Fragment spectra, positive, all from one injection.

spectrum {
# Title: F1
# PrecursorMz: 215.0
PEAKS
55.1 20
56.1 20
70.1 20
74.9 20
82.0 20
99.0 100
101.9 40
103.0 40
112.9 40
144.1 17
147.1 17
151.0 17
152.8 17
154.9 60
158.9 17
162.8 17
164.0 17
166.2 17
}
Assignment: Reads as inorganic or metal-containing ion. This scan alone may not settle the call. Estimated probability 0.78. Retention 3.1 min.

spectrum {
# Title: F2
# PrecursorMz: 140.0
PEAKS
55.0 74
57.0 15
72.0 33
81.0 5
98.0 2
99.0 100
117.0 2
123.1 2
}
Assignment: Reads as inorganic or metal-containing ion. Estimated probability 0.80. Retention 3.1 min.

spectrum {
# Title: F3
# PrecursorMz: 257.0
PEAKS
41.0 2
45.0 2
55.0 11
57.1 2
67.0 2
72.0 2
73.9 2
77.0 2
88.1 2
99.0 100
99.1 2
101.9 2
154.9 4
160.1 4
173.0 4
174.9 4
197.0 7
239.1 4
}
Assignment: Reads as inorganic or metal-containing ion. This scan alone may not settle the call. Estimated probability 0.78. Retention 3.1 min.

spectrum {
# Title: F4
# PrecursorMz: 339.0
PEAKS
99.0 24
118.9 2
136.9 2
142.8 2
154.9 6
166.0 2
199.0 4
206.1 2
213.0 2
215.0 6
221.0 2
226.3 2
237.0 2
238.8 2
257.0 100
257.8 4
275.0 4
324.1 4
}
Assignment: Reads as inorganic or metal-containing ion. Estimated probability 0.80. Retention 3.1 min.

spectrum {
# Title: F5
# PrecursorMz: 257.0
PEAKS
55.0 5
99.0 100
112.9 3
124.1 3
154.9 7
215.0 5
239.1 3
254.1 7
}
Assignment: Reads as inorganic or metal-containing ion. Estimated probability 0.80. Retention 3.1 min.

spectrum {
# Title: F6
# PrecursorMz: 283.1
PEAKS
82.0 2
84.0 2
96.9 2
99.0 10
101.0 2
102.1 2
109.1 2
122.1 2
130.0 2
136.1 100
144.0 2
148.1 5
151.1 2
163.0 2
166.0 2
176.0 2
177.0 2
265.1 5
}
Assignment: Tentative composition C13H19N2O5+. This spectrum alone may not be enough to confirm it. Retention 3.1 min.

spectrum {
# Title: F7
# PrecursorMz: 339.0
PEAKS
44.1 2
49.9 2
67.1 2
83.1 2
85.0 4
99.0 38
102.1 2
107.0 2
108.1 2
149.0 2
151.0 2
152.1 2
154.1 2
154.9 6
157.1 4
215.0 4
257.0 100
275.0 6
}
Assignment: Reads as inorganic or metal-containing ion. Estimated probability 0.80. Retention 3.1 min.

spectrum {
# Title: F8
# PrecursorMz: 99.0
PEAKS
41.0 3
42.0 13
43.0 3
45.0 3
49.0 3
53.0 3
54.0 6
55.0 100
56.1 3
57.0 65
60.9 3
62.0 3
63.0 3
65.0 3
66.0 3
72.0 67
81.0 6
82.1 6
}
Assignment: Reads as inorganic or metal-containing ion. Estimated probability 0.80. Retention 3.1 min.

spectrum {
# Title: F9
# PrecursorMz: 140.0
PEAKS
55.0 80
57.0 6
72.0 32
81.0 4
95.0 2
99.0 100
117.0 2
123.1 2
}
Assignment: Reads as inorganic or metal-containing ion. Estimated probability 0.80. Retention 3.1 min.

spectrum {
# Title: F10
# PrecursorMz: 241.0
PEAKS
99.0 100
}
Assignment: Reads as inorganic or metal-containing ion. Estimated probability 0.80. Retention 3.1 min.

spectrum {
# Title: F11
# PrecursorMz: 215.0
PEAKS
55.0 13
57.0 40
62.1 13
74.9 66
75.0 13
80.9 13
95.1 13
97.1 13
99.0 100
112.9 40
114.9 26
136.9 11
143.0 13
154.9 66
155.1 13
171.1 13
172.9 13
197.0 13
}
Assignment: Reads as inorganic or metal-containing ion. This scan alone may not settle the call. Estimated probability 0.78. Retention 3.2 min.

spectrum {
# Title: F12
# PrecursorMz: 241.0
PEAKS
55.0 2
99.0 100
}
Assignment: Reads as inorganic or metal-containing ion. Estimated probability 0.80. Retention 3.2 min.

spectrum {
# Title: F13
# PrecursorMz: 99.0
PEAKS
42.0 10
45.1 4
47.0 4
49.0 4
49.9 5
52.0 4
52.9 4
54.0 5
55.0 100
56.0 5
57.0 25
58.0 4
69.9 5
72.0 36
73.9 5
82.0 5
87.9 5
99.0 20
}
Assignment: Reads as inorganic or metal-containing ion. This scan alone may not settle the call. Estimated probability 0.78. Retention 3.2 min.

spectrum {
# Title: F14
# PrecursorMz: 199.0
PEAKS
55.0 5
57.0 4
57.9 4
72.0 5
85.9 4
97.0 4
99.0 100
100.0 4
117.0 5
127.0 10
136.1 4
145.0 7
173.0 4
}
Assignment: Reads as inorganic or metal-containing ion. Estimated probability 0.80. Retention 3.2 min.

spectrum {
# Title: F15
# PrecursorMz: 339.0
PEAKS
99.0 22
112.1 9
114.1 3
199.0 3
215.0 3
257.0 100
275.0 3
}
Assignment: Reads as inorganic or metal-containing ion. Estimated probability 0.80. Retention 3.2 min.

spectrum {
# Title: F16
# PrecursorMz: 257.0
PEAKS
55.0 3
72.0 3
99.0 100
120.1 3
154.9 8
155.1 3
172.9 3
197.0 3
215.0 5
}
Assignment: Reads as inorganic or metal-containing ion. Estimated probability 0.80. Retention 3.3 min.

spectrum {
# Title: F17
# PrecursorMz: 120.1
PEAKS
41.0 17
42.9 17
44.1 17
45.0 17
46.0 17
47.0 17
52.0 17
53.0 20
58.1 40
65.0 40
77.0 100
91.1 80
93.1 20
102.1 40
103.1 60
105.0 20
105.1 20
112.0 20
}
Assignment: Tentative composition C5H14NS+. This spectrum alone may not be enough to confirm it. Retention 3.3 min.

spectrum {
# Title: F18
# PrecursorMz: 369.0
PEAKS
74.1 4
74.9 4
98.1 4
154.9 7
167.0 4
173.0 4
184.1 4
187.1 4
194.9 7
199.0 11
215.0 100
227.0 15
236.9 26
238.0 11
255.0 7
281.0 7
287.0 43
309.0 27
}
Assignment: Reads as inorganic or metal-containing ion. Estimated probability 0.80. Retention 3.8 min.

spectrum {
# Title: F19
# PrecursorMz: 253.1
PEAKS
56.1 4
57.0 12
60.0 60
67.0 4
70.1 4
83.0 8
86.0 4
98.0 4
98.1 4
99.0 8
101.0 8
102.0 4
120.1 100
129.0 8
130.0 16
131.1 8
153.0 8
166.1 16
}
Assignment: Tentative composition C11H17N4O3+. This spectrum alone may not be enough to confirm it. Estimated probability 0.53. Retention 3.8 min.
Ranked candidates for C11H16N4O3 [M+H]+: Pro-His, O=C(O)C(Cc1cnc[nH]1)NC(=O)C1CCCN1 0.34; other 0.66

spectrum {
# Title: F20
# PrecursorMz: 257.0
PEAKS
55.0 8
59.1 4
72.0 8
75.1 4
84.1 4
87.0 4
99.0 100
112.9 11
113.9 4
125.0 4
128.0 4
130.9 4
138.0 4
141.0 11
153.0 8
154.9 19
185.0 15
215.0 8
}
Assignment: Reads as inorganic or metal-containing ion. This scan alone may not settle the call. Estimated probability 0.78. Retention 3.8 min.

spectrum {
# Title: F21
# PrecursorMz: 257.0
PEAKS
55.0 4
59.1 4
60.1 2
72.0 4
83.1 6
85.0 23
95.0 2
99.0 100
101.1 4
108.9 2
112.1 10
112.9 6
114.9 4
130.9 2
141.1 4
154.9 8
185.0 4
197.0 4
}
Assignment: Reads as inorganic or metal-containing ion. This scan alone may not settle the call. Estimated probability 0.76. Retention 3.9 min.

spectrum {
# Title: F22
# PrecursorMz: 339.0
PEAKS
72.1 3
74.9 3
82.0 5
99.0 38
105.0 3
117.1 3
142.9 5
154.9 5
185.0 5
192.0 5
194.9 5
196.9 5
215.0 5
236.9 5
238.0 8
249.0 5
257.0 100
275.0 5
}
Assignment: Reads as inorganic or metal-containing ion. This scan alone may not settle the call. Estimated probability 0.71. Retention 3.9 min.

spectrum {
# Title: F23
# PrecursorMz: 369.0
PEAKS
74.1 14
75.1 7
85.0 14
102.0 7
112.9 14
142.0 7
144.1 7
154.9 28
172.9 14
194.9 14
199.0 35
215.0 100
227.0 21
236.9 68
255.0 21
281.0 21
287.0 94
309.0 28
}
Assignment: Reads as inorganic or metal-containing ion. This scan alone may not settle the call. Estimated probability 0.77. Retention 3.9 min.

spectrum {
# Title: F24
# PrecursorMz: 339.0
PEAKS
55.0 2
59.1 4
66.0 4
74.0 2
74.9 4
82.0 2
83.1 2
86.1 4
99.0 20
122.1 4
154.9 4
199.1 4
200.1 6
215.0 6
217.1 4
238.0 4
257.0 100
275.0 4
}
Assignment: Reads as inorganic or metal-containing ion. Estimated probability 0.80. Retention 3.9 min.

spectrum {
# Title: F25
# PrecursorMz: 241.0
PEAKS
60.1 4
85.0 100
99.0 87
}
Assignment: Reads as inorganic or metal-containing ion. This scan alone may not settle the call. Estimated probability 0.78. Retention 4.0 min.

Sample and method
Acquired on: ABI Sciex 6600 TripleTOF
Study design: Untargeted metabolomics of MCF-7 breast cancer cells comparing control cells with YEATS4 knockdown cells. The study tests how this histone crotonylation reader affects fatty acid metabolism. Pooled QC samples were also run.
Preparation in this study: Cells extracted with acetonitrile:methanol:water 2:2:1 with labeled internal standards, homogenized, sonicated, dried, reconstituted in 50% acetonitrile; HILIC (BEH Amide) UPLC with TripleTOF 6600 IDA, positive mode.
Sample metadata: run type: pooled QC; chromatography: Reversed phase; ACQUITY UPLC BEH Amide (100 x 2.1mm,1.7um); material: Breast cancer cells; treatment: quality control
Project: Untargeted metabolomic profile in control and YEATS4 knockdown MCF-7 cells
